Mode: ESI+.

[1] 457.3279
81.069   74 <C6H9+>
83.085   52 <C6H11+>
93.069   39 <C7H9+>
95.085   76 <C7H11+>
97.100   30 <C7H13+>
105.069   30 <C8H9+>
107.085   54 <C8H11+>
109.064   30 <C7H9O+>
109.100   100 <C8H13+>
119.085   36 <C9H11+>
121.100   47 <C9H13+>
123.116   46 <C9H15+>
125.095   23 <C8H13O+>
127.111   27 <C8H15O+>
130.158   73
131.085   26 <C10H11+>
133.100   39 <C10H13+>
135.116   37 <C10H15+>
137.131   33 <C10H17+>
145.100   36 <C11H13+>
147.116   34 <C11H15+>
157.100   29 <C12H13+>
159.116   37 <C12H15+>
161.131   24 <C12H17+>
167.103   61
171.115   25 <C13H15+>
173.131   25 <C13H17+>
183.098   85
189.014   29
229.226   79
315.118   51
331.113   92
385.159   45
421.312   25
439.324   40
457.326   43 <precursor>
-> Best ion formula, uncertain: C29H45O4+. Observed at 586 s.

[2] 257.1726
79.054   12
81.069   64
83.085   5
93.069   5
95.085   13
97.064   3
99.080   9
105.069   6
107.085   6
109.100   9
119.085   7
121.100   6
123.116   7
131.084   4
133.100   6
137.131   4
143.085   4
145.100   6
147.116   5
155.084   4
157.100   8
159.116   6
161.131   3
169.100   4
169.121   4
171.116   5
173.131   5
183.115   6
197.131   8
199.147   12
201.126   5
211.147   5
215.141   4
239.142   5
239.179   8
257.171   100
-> Formula candidates: C14H25O4+ (score 0.55, explains 81%). Assuming C14H25O4+: main product ions: 173.131 C13H17+, 171.116 C13H15+, 169.121 C10H17O2+, 169.100 C13H13+, 161.131 C12H17+, 159.116 C12H15+, 157.100 C12H13+, 155.084 C12H11+, 147.116 C11H15+, 145.100 C11H13+, 143.085 C11H11+, 137.131 C10H17+, 133.100 C10H13+, 131.084 C10H11+, 123.116 C9H15+, 121.100 C9H13+, 119.085 C9H11+, 109.100 C8H13+, 107.085 C8H11+, 105.069 C8H9+, 99.080 C6H11O+, 97.064 C6H9O+, 95.085 C7H11+, 93.069 C7H9+, 83.085 C6H11+, 81.069 C6H9+, 79.054 C6H7+. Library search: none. Observed at 580 s.

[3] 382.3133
81.069   6 <C6H9+>
85.064   8 <C5H9O+>
87.044   7 <C4H7O2+>
93.069   5 <C7H9+>
95.048   4 <C6H7O+>
95.085   5 <C7H11+>
97.064   2
101.095   2
103.075   100 <C5H11O2+>
104.078   3
105.069   4 <C8H9+>
107.085   5 <C8H11+>
109.100   5 <C8H13+>
115.111   3
119.069   4
119.085   4 <C9H11+>
121.100   5 <C9H13+>
123.080   2
131.085   3
133.100   4 <C10H13+>
135.080   2
135.116   2
145.100   4
147.116   2
149.022   4
149.095   2
154.121   6 <C9H16NO+>
159.115   3
171.061   2
172.132   4 <C9H18NO2+>
173.131   3
173.153   3
175.132   4
188.106   3
233.077   2
382.315   28 <precursor>
-> C19H44NO6+; most likely C19H40O6 as [M+NH4]+. No structure assigned. This scan alone may not settle the call. Observed at 580 s.

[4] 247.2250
81.070   2
83.085   2
85.101   100 <C6H13+>
89.059   59
93.069   2
95.085   2
99.116   3
105.069   2
107.070   53 <C4H11O3+>
109.100   2
119.085   2
121.100   2
123.116   1
130.085   1
131.085   1
133.100   2
135.116   2
141.163   1
145.100   2
147.116   2
149.131   1
159.116   2
173.131   2
187.111   1
187.147   2
189.162   1
201.162   2
229.157   3
229.193   3
247.225   1 <precursor>
-> Tentatively 2-(2-decoxyethoxy)ethanol, CCCCCCCCCCOCCOCCO or a related isomer (C14H30O3, [M+H]+). Likely class: Organooxygen compounds. Observed at 599 s.
Chance of each structure for C14H30O3 [M+H]+: 2-(2-decoxyethoxy)ethanol, CCCCCCCCCCOCCOCCO 0.59; 2-[2-(8-methylnonoxy)ethoxy]ethanol, CC(C)CCCCCCCOCCOCCO 0.05; none of these 0.36

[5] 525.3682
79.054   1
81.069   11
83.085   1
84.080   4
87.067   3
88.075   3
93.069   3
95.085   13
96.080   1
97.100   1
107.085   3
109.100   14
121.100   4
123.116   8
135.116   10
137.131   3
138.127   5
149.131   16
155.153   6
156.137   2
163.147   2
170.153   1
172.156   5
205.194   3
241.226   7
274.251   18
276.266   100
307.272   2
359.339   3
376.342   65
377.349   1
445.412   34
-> Mass differences fit SO3 to 445.412. Formula candidates: C29H53N2O4S+ (score 0.84, explains 100%). Assuming C29H53N2O4S+: assigned ions: 445.412 C29H53N2O+, 276.266 C19H34N+, 274.251 C19H32N+, 241.226 C14H29N2O+, 155.153 C9H19N2+, 149.131 C11H17+, 138.127 C9H16N+, 135.116 C10H15+, 123.116 C9H15+, 109.100 C8H13+, 95.085 C7H11+, 84.080 C5H10N+, 81.069 C6H9+. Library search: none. Observed at 601 s.

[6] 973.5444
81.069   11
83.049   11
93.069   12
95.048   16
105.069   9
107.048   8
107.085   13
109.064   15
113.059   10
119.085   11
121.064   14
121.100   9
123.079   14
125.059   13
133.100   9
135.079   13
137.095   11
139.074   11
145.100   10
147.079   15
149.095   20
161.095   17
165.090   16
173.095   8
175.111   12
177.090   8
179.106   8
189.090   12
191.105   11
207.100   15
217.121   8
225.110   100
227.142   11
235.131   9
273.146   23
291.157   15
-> Small ions: 165.090 C10H13O2+, 149.095 C10H13O+, 145.100 C11H13+, 139.074 C8H11O2+, 137.095 C9H13O+, 135.079 C9H11O+, 133.100 C10H13+, 125.059 C7H9O2+, 123.079 C8H11O+, 121.100 C9H13+, 121.064 C8H9O+, 119.085 C9H11+, 113.059 C6H9O2+, 109.064 C7H9O+, 107.085 C8H11+, 107.048 C7H7O+, 105.069 C8H9+, 95.048 C6H7O+, 93.069 C7H9+, 83.049 C5H7O+, 81.069 C6H9+. Formula: undetermined. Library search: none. Observed at 593 s.

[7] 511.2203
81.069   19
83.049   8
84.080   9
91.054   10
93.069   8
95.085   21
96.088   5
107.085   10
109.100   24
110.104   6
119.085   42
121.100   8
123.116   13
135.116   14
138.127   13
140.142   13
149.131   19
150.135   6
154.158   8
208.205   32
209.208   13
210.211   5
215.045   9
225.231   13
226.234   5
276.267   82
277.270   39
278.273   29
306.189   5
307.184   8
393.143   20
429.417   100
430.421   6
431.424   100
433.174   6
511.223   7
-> Best ion formula, uncertain: C29H36O6P+. This scan alone may not settle the call. Some main peaks are unassigned, so the spectrum may be mixed. Observed at 605 s.

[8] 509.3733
79.054   2
81.069   13 <C6H9+>
83.085   1
84.080   7 <C5H10N+>
89.107   1
93.069   4
95.085   14 <C7H11+>
97.100   1
107.085   5 <C8H11+>
109.100   15 <C8H13+>
121.100   4 <C9H13+>
123.116   9 <C9H15+>
135.116   11 <C10H15+>
137.131   1
138.126   12 <C9H16N+>
140.142   11 <C9H18N+>
149.131   18 <C11H17+>
154.158   7 <C10H20N+>
163.147   2
205.193   3
208.204   31 <C14H26N+>
225.231   13 <C14H29N2+>
237.230   2
276.266   81 <C19H34N+>
305.187   9 <C14H29N2O3S+>
429.417   100 <C29H53N2+>
-> C29H53N2O3S+; most likely C29H52N2O3S as [M+H]+. No structure assigned. Observed at 604 s.

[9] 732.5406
81.069   2
87.043   3
97.064   3
99.080   7 <C6H11O+>
101.095   5 <C6H13O+>
115.075   19 <C6H11O2+>
117.090   100 <C6H13O2+>
135.100   1
157.121   3
158.117   1
159.137   2
173.117   1
175.132   42 <C9H19O3+>
233.173   14 <C12H25O4+>
251.183   1
291.214   3
349.255   1
447.343   3
732.532   1
-> [M+NH4]+ of C36H74O13, probably PPG (12), CC(O)COC(C)COC(C)COC(C)COC(C)COC(C)COC(C)COC(C)COC(C)COC(C)COC(C)COC(C)CO. Observed at 579 s.
Chance of each structure for C36H74O13 [M+NH4]+: PPG (12), CC(O)COC(C)COC(C)COC(C)COC(C)COC(C)COC(C)COC(C)COC(C)COC(C)COC(C)COC(C)CO 0.89; none of these 0.11

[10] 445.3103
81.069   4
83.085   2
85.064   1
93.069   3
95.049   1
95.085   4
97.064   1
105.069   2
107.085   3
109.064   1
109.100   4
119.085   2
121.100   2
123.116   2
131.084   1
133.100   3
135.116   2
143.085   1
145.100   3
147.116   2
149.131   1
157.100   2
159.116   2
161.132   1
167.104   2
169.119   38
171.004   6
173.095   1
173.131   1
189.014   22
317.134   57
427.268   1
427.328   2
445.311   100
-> Small ions: 109.100 C8H13+, 95.085 C7H11+, 81.069 C6H9+. Formula: undetermined. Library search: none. Observed at 593 s.

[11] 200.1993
83.085   1 <C6H11+>
85.101   1
88.075   17 <C4H10NO+>
95.085   1
97.100   1
100.075   1 <C5H10NO+>
102.090   11 <C5H12NO+>
116.106   3 <C6H14NO+>
130.121   1 <C7H16NO+>
144.137   1
200.199   100 <precursor>
-> Likely Dodecanamide, CCCCCCCCCCCC(N)=O or a close isomer (C12H25NO, [M+H]+). Likely class: Fatty Acyls. Observed at 592 s.
Chance of each structure for C12H25NO [M+H]+: Dodecanamide, CCCCCCCCCCCC(N)=O 0.82; none of these 0.18

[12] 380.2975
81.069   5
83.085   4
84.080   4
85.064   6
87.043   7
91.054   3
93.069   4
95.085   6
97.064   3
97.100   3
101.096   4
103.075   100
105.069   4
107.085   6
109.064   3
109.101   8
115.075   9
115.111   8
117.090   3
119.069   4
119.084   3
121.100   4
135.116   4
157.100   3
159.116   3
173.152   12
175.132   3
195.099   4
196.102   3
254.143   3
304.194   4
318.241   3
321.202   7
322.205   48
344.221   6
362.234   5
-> Small ions: 173.152 C10H21O2+, 115.111 C7H15O+, 115.075 C6H11O2+, 109.101 C8H13+, 107.085 C8H11+, 103.075 C5H11O2+, 95.085 C7H11+, 87.043 C4H7O2+, 85.064 C5H9O+. Formula: undetermined. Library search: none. Observed at 581 s.

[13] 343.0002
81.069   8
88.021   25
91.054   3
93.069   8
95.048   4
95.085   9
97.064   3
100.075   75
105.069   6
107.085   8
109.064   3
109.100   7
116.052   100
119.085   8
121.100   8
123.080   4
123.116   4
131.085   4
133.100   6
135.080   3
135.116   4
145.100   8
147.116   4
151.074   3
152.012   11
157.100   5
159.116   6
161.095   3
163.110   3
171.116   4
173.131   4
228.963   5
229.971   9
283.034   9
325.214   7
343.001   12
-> Small ions: 133.100 C10H13+, 121.100 C9H13+, 119.085 C9H11+, 109.100 C8H13+, 107.085 C8H11+, 105.069 C8H9+, 100.075 C5H10NO+, 95.085 C7H11+, 93.069 C7H9+, 81.069 C6H9+. Formula candidates: C10H12N2NaO6S2+ (score 0.10, explains 74%). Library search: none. Observed at 582 s.

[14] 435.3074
81.069   59 <C6H9+>
83.085   29 <C6H11+>
85.064   23 <C5H9O+>
93.069   41 <C7H9+>
95.085   69 <C7H11+>
97.064   23 <C6H9O+>
97.101   35 <C7H13+>
98.983   56
105.069   33 <C8H9+>
107.085   56 <C8H11+>
109.064   25 <C7H9O+>
109.100   73 <C8H13+>
112.111   29
113.095   24 <C7H13O+>
115.075   24 <C6H11O2+>
119.085   47 <C9H11+>
121.100   64 <C9H13+>
123.116   33 <C9H15+>
125.095   42 <C8H13O+>
127.111   59 <C8H15O+>
131.085   24 <C10H11+>
133.100   53 <C10H13+>
135.116   38 <C10H15+>
141.090   33 <C8H13O2+>
143.106   28 <C8H15O2+>
145.100   39 <C11H13+>
147.116   33 <C11H15+>
149.022   45 <C8H5O3+>
159.116   29 <C12H15+>
161.131   27 <C12H17+>
168.925   26
173.131   28 <C13H17+>
187.147   25 <C14H19+>
196.902   100
381.276   30 <C26H37O2+>
399.286   44 <C26H39O3+>
-> Best ion formula, uncertain: C26H43O5+. Observed at 601 s.

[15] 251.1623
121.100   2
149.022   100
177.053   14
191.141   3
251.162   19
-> Ion formula C15H23O3+; adduct and structure open. This scan alone may not settle the call. Some main peaks are unassigned, so the spectrum may be mixed. Observed at 596 s.

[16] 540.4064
79.054   4
81.069   18 <C6H9+>
83.085   4 <C6H11+>
85.064   55 <C5H9O+>
93.069   6 <C7H9+>
95.049   4
95.085   6 <C7H11+>
97.064   9 <C6H9O+>
99.080   39 <C6H11O+>
101.059   5 <C5H9O2+>
101.095   13 <C6H13O+>
105.069   4 <C8H9+>
107.085   9 <C8H11+>
109.064   4
109.100   8 <C8H13+>
115.075   35 <C6H11O2+>
117.090   19 <C6H13O2+>
119.085   6 <C9H11+>
121.100   6 <C9H13+>
131.085   4
133.100   4 <C10H13+>
145.100   6 <C11H13+>
147.116   4 <C11H15+>
149.095   4 <C10H13O+>
154.121   4 <C9H16NO+>
157.100   5 <C12H13+>
157.121   100 <C9H17O2+>
159.115   4
175.131   10 <C9H19O3+>
215.163   11 <C12H23O3+>
233.173   4 <C12H25O4+>
382.233   7
406.235   20
472.283   5
490.291   27
522.272   12
-> C27H58NO9+; most likely C27H54O9 as [M+NH4]+. No structure assigned. Likely class: Organooxygen compounds. Observed at 591 s.
Chance of each structure for C27H54O9 [M+NH4]+: C=CCOCC(C)OCC(C)OCC(C)OCC(C)OCC(C)OCC(C)OCC(C)OCC(C)O (in silico) 0.20; none of these 0.80

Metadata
Source given for the study: environmental samples
Instrument: Q Exactive
Preparation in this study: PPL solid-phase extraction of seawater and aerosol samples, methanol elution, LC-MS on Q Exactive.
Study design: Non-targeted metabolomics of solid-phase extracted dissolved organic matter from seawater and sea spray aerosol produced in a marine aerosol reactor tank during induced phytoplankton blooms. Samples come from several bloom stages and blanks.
Time: bloom 1
Extract: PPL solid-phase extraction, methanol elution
Study: IIN - MART2018 Sea Spray Aerosol
Keywords: Aerosol, DOM, Sea Spray Aerosol, Non-targted metabolomics
